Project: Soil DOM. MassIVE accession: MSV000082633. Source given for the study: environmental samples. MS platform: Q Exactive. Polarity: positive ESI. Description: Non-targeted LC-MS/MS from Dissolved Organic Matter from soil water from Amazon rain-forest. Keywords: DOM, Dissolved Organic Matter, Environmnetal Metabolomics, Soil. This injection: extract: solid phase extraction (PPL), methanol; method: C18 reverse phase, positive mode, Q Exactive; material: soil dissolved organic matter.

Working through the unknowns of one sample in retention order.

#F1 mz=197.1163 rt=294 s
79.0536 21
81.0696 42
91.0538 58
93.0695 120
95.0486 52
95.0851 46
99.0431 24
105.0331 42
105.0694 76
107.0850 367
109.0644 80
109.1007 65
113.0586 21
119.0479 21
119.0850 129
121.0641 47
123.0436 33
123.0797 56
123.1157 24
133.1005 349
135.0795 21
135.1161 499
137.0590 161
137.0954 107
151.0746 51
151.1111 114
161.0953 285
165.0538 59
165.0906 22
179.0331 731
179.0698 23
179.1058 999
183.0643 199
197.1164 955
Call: Mass differences fit H2O to 179.1058, 2 H2O to 161.0953, CH2O2 to 151.1111, CH2O2 + H2O to 133.1005. Fragments: 179.1058 C11H15O2+, 135.1161 C10H15+. [M+H]+ of C11H16O3, probably Loliolide, CC1(C)CC(O)CC2(C)OC(=O)C=C12. Class: Benzofurans.
Structure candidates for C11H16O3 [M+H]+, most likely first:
0.82 Loliolide, CC1(C)CC(O)CC2(C)OC(=O)C=C12
0.18 none of these

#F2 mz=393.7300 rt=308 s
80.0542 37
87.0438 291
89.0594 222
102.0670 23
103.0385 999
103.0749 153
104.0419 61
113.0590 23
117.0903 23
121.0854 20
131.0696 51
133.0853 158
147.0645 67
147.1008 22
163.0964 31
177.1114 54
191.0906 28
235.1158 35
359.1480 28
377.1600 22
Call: Low-mass fragments fit 103.0385 C4H7O3+, 89.0594 C4H9O2+, 87.0438 C4H7O2+. Often a marker: 89.0594 (polyethylene glycol unit); isomers are possible. No confident formula. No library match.

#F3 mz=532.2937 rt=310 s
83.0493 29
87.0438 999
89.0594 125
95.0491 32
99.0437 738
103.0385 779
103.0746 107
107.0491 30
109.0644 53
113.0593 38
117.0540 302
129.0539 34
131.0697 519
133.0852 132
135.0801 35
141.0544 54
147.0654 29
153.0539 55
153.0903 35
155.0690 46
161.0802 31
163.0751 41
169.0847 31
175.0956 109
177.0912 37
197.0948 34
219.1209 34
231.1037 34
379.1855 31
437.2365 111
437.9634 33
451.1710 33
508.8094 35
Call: Best ion formula, uncertain: C22H46NO13+. The call may need more than this one scan.
Structure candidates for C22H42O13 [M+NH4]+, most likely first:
0.08 O=C(O)CCC(=O)OCCOCCOCCOCCOCCOCCOCCOCCOCCO (in silico)
0.06 O=C(O)CCOCCOCCOCCOCCOCCOCCOCCOCCOCCC(=O)O
0.86 none of these

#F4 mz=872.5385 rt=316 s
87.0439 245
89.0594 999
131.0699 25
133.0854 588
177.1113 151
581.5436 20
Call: Fragments: 177.1113 C8H17O4+, 133.0854 C6H13O3+, 89.0594 C4H9O2+, 87.0439 C4H7O2+. [M+NH4]+ of C38H78O20, probably OCCOCCOCCOCCOCCOCCOCCOCCOCCOCCOCCOCCOCCOCCOCCOCCOCCOCCOCCO. Class: Organooxygen compounds.
Structure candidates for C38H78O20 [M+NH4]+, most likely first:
0.73 OCCOCCOCCOCCOCCOCCOCCOCCOCCOCCOCCOCCOCCOCCOCCOCCOCCOCCOCCO
0.27 none of these

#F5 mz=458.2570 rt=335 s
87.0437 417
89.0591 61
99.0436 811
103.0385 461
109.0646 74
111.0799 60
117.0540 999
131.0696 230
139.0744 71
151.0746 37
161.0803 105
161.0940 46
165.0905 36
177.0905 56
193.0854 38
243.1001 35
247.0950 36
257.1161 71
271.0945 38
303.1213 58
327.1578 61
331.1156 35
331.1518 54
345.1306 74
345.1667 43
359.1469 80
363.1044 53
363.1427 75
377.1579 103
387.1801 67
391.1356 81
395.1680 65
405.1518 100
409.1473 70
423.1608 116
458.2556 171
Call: Assigned ions: 161.0803 C7H13O4+, 131.0696 C6H11O3+, 117.0540 C5H9O3+, 103.0385 C4H7O3+, 99.0436 C5H7O2+, 87.0437 C4H7O2+. C19H40NO11+; most likely C19H36O11 as [M+NH4]+. No structure assigned.
Structure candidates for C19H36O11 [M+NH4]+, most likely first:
0.22 COC(=O)CCOCCOCCOCCOCCOCCOCCOCCC(=O)O
0.14 COC(=O)CCOCCOCCOCCOCCOCCOCCOCC(=O)OC
0.64 none of these

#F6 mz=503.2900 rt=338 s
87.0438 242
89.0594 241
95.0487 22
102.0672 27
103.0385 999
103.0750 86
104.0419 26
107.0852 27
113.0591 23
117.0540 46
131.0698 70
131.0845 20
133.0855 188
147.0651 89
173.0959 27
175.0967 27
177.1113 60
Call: Low-mass fragments fit 103.0385 C4H7O3+, 89.0594 C4H9O2+, 87.0438 C4H7O2+. Often a marker: 89.0594 (polyethylene glycol unit); isomers are possible. No confident formula. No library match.

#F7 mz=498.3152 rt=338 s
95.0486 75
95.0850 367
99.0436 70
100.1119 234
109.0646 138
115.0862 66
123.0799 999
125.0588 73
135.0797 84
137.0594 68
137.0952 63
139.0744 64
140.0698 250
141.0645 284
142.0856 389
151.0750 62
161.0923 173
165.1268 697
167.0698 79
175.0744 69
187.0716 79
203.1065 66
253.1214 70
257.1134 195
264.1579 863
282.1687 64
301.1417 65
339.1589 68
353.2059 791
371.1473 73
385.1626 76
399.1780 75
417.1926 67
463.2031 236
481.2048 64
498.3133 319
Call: Low-mass fragments fit 165.1268 C11H17O+, 142.0856 C7H12NO2+, 123.0799 C8H11O+. Candidate ion formulas, none certain: C25H44N3O7+, score 0.26. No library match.

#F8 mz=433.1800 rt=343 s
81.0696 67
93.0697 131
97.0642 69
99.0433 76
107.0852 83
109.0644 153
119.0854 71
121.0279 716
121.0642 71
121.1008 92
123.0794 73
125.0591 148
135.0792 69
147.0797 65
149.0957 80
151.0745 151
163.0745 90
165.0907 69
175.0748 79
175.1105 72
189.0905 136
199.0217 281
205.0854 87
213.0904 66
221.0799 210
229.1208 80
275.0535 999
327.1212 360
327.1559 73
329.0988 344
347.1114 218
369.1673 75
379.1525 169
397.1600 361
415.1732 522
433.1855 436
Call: Mass differences fit 2 H2O to 397.1600. Low-mass fragments fit 125.0591 C7H9O2+, 109.0644 C7H9O+, 93.0697 C7H9+. No confident formula. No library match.

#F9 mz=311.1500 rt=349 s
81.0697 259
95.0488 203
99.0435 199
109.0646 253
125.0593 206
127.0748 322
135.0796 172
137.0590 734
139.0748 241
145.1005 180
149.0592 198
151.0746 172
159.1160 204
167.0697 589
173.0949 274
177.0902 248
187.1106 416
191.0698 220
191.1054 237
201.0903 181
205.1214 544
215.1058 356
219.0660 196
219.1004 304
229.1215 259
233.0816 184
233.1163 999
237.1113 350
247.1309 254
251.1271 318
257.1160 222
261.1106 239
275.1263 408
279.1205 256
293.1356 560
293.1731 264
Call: Low-mass fragments fit 167.0697 C9H11O3+, 127.0748 C7H11O2+, 81.0697 C6H9+. Candidate ion formulas, none certain: C16H24ClN2O2+, score 0.11. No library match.

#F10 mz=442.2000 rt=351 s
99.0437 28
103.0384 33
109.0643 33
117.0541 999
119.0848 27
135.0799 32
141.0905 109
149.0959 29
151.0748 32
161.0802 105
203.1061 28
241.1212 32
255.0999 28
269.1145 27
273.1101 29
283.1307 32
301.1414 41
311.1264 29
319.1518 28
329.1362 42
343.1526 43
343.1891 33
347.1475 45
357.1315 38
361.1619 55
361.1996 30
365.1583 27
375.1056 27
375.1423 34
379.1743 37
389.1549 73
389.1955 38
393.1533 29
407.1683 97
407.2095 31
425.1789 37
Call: Low-mass fragments fit 161.0802 C7H13O4+, 141.0905 C8H13O2+, 117.0541 C5H9O3+. No confident formula. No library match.

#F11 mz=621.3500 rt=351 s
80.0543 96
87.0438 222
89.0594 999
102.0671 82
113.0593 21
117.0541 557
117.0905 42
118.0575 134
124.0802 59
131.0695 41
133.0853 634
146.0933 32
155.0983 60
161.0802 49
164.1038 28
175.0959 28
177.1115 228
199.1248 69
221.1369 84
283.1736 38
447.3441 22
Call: Low-mass fragments fit 133.0853 C6H13O3+, 117.0541 C5H9O3+, 89.0594 C4H9O2+. Often a marker: 133.0853 (polyethylene glycol unit), 89.0594 (polyethylene glycol unit); isomers are possible. No confident formula. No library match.

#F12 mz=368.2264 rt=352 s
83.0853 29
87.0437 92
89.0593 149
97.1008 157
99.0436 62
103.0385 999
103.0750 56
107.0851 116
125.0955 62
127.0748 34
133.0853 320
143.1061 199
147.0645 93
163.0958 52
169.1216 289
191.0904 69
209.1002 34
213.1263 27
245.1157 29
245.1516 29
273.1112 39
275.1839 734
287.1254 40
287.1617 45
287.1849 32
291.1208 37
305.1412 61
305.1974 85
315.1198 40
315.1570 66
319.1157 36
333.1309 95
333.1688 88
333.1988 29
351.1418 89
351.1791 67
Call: Fragment formulas: 275.1839 C14H27O5+, 133.0853 C6H13O3+, 103.0385 C4H7O3+. C16H34NO8+; most likely C16H30O8 as [M+NH4]+. No structure assigned.

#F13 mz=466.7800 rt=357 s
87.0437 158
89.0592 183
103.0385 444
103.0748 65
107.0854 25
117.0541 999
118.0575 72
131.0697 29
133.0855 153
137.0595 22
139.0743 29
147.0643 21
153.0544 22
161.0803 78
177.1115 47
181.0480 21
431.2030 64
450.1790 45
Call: Low-mass fragments fit 117.0541 C5H9O3+, 103.0385 C4H7O3+, 89.0592 C4H9O2+. Often a marker: 89.0592 (polyethylene glycol unit); isomers are possible. No confident formula. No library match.

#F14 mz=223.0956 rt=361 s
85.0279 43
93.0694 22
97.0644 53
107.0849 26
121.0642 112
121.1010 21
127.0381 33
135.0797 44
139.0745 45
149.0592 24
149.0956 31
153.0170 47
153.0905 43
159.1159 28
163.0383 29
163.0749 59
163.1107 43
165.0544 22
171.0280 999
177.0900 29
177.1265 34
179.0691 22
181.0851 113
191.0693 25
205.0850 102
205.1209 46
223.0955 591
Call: Mass differences fit H2O to 205.0850, C2H2O to 181.0851. Fragment formulas: 181.0851 C10H13O3+, 121.0642 C8H9O+. C12H15O4+; most likely C12H14O4 as [M+H]+. No structure assigned. Some main peaks are unassigned, so the spectrum may be mixed.

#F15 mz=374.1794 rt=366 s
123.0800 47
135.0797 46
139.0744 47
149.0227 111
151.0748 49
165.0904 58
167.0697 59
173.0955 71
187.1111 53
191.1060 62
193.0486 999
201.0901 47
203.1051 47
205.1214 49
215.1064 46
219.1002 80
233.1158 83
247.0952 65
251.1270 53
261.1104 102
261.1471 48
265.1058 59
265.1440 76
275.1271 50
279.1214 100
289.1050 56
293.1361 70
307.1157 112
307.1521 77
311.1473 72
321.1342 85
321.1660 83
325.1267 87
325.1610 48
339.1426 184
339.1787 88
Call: Mass differences fit H2O + NH3 to 339.1426. Best ion formula, uncertain: C17H28NO8+. This scan alone may not settle the call.

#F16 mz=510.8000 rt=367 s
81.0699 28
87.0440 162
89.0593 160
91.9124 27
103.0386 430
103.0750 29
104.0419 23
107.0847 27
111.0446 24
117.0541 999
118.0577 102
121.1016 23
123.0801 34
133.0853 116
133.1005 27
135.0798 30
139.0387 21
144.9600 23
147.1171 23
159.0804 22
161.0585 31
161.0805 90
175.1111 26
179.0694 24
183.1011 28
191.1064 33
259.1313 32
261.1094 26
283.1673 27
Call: Low-mass fragments fit 117.0541 C5H9O3+, 103.0386 C4H7O3+, 87.0440 C4H7O2+. No confident formula. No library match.
